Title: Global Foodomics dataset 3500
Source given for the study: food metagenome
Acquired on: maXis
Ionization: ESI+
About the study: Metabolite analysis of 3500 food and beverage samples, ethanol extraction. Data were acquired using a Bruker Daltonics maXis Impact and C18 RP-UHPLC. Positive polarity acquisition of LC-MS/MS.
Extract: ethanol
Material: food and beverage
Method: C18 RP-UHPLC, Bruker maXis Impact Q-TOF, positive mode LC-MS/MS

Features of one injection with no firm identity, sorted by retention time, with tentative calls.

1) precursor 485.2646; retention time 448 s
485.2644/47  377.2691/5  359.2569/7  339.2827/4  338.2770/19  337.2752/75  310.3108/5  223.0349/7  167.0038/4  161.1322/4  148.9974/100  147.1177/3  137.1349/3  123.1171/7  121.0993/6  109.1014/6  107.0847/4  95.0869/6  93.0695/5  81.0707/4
[M+Na]+ of C23H43O7P; a weak lead is CCCCCC=CCC=CCCCCCCCC(=O)OCC(O)COP(=O)(O)OCC or something close to it. Class: Glycerophospholipids. (p = 0.52).
Structure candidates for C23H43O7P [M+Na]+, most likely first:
0.35 CCCCCC=CCC=CCCCCCCCC(=O)OCC(O)COP(=O)(O)OCC
0.07 CCCCCC=CCC=CCCCCCCCC(=O)OCC(O)COP(=O)(OC)OC (in silico)
0.58 not listed

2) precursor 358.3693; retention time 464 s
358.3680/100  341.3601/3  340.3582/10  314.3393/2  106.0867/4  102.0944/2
Precursor loses H2O to 340.3582. The ion is C22H48NO2+. This scan alone may not settle the call. (p = 0.95)

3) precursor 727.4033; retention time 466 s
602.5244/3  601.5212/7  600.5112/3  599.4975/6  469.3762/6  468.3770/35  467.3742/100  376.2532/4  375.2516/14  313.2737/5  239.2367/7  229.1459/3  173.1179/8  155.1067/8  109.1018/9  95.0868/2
Likely the lipid PI 25:1;O (C34H63O14P, [M+H]+). (p = 0.79)

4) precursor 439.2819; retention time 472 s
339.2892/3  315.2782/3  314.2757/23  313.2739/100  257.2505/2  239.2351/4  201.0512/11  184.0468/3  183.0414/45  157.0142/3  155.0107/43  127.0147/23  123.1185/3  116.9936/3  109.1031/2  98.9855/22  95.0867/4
Assigned ions: 313.2739 C19H37O3+, 183.0414 C5H12O5P+, 155.0107 C3H8O5P+. [M+H]+ of C21H43O7P; a weak lead is CCCCCCCCCCCCCCCC(=O)OCC(O)COP(=O)(O)OCC or something close to it. Class: Glycerophospholipids. (p = 0.69).
Structure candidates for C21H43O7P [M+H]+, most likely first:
0.69 CCCCCCCCCCCCCCCC(=O)OCC(O)COP(=O)(O)OCC
0.07 CCCCCCCCCCCCCCCC(=O)OCC(O)COP(=O)(OC)OC
0.24 not listed

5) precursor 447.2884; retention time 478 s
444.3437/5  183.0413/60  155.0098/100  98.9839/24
Best ion formula, uncertain: C23H44O6P+. This ion alone may not settle the call. (p = 0.87)

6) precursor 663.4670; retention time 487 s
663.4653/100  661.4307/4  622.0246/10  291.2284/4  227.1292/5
Best ion formula, uncertain: C33H68NaO11+. This ion alone may not settle the call.

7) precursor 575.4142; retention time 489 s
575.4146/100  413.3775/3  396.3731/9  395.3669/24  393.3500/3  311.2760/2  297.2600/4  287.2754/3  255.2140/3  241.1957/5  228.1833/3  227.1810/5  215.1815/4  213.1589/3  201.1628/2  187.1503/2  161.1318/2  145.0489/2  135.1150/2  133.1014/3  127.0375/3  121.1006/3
Main product ions: 395.3669 C29H47+, 297.2600 C19H37S+, 255.2140 C16H31S+, 241.1957 C18H25+. Best ion formula, uncertain: C35H59O4S+. (p = 0.79)

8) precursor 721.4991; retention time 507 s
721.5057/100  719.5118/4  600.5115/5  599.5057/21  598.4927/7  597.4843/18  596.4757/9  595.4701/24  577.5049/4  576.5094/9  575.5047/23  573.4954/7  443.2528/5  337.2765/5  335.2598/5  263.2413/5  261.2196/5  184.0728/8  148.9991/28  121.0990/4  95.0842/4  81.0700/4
Likely formula C38H73O10P ([M+H]+, ion C38H74O10P+). This scan alone may not settle the call. (p = 0.80)

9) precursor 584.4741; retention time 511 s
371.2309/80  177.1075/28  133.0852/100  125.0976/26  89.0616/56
Best ion formula, uncertain: C30H66NO9+. This scan alone may not settle the call.

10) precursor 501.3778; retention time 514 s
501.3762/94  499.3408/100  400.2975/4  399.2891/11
Best ion formula, uncertain: C26H54NaO7+. This ion alone may not settle the call.

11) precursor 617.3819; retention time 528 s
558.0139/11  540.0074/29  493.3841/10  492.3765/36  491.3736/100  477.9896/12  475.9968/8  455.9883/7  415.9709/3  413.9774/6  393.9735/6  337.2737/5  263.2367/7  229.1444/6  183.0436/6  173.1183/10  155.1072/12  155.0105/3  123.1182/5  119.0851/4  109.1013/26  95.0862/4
Fragments with one fitting formula: 155.1072 C9H15O2+, 109.1013 C8H13+.

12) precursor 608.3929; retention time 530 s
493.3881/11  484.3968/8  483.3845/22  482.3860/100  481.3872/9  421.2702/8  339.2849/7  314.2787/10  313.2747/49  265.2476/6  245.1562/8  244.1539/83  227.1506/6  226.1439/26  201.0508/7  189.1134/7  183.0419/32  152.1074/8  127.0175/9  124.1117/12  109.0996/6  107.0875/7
A weak lead: LPS 24:1, C30H58NO9P, [M+H]+. This scan alone may not settle the call. (p = 0.62)

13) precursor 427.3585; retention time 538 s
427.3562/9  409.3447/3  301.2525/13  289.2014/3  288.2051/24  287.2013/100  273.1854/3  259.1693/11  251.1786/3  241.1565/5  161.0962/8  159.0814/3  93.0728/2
Best ion formula, uncertain: C29H47O2+. This scan alone may not settle the call. (p = 0.88).
Structure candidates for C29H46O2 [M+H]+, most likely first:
0.12 CC1C(=O)CCC2(C)C1CCC1(C)C2CCC2C3C4OCC3(CCC4(C)C)CCC21C
0.08 CC1(C)CCC23CCC4(C)C(CCC5C6(C)CCC(=O)C(C)(C)C6CCC54C)C2C1O3
0.80 not listed

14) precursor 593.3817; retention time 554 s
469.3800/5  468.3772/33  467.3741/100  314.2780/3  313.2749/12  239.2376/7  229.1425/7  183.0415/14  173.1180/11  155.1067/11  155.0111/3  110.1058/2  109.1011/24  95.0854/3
Likely formula C30H57O9P ([M+H]+, ion C30H58O9P+). (p = 0.83).
Structure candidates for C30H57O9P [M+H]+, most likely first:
0.20 CCCCCCCCCCCCCCCC(=O)OCC(COP(=O)(O)OCC)OC(=O)CCCCCCCC=O (in silico)
0.80 not listed

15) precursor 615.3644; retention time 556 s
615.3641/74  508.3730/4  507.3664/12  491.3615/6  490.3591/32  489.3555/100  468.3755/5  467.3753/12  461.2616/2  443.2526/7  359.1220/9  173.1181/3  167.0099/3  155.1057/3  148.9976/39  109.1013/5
Likely formula C30H57O9P ([M+Na]+, ion C30H57NaO9P+). (p = 0.80).
Structure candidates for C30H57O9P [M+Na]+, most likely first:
0.20 CCCCCCCCCCCCCCCC(=O)OCC(COP(=O)(O)OCC)OC(=O)CCCCCCCC=O (in silico)
0.80 not listed

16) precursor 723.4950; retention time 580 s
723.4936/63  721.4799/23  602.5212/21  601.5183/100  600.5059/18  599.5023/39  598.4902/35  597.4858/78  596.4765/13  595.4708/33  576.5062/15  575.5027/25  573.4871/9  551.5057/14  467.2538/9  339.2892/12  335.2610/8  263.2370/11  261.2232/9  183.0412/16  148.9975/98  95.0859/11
Likely formula C39H73O8P ([M+Na]+, ion C39H73NaO8P+). This ion alone may not settle the call. (p = 0.72)

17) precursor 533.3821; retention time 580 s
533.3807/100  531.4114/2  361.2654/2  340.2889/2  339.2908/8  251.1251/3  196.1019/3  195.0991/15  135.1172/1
Fragments: 339.2908 C21H39O3+, 195.0991 C9H16NaO3+. Likely formula C30H54O6 ([M+Na]+, ion C30H54NaO6+). Class: Glycerolipids. (p = 0.84)

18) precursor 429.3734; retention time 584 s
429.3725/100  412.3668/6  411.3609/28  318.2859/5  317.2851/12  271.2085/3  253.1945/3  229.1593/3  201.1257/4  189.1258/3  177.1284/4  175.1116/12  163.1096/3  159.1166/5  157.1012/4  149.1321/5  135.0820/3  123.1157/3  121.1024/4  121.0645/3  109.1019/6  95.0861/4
Peaks explained: 411.3609 C29H47O+, 317.2851 C22H37O+, 175.1116 C12H15O+, 109.1019 C8H13+. Likely formula C29H48O2 ([M+H]+, ion C29H49O2+). (p = 0.77).
Structure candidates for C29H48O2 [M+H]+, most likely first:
0.12 CCC(CCC(C)C1CCC2C3C(=O)C=C4CC(O)CCC4(C)C3CCC12C)C(C)C
0.08 CCC(CCC(C)C1CCC2C3C(C=O)=C4CC(O)CCC4(C)C3CCC12C)C(C)C
0.04 Stigmastane-3,6-dione, CCC(CCC(C)C1CCC2C3CC(=O)C4CC(=O)CCC4(C)C3CCC12C)C(C)C
0.76 not listed

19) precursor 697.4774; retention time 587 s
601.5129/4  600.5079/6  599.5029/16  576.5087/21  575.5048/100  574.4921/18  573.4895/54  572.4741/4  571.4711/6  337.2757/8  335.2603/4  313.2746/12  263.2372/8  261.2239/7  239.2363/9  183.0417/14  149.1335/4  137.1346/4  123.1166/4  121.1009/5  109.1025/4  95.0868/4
Likely formula C39H69O8P ([M+H]+, ion C39H70O8P+). This scan alone may not settle the call. (p = 0.76)

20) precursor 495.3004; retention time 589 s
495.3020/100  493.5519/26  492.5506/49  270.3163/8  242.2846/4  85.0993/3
Best ion formula, uncertain: C33H39N2O2+. This scan alone may not settle the call.

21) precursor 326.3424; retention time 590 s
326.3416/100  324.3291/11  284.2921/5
The ion is C21H44NO+. This scan alone may not settle the call.

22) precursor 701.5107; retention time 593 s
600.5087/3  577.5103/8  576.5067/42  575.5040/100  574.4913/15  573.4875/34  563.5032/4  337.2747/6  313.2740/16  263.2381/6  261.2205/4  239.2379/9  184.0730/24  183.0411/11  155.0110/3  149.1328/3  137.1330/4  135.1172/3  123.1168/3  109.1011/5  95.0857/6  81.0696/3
Fragments: 575.5040 C37H67O4+, 573.4875 C37H65O4+, 313.2740 C19H37O3+. [M+H]+ of C39H73O8P; a weak lead is 1-palmitoyl-2-linoleoyl-glycero-3-phosphoethanol, CCCCCC=CCC=CCCCCCCCC(=O)OC(COC(=O)CCCCCCCCCCCCCCC)COP(=O)(O)OCC or something close to it. Class: Glycerophospholipids. (p = 0.55).
Structure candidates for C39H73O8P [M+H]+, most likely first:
0.55 1-palmitoyl-2-linoleoyl-glycero-3-phosphoethanol, CCCCCC=CCC=CCCCCCCCC(=O)OC(COC(=O)CCCCCCCCCCCCCCC)COP(=O)(O)OCC
0.13 CCCCCC=CCC=CCCCCCCCC(=O)OCC(COP(=O)(O)OCC)OC(=O)CCCCCCCCCCCCCCC
0.03 CCCCCC=CCC=CCCCCCCCC(=O)OC(COC(=O)C(C)CCCCCCCCCCCCC)COP(=O)(O)OCC
0.29 not listed
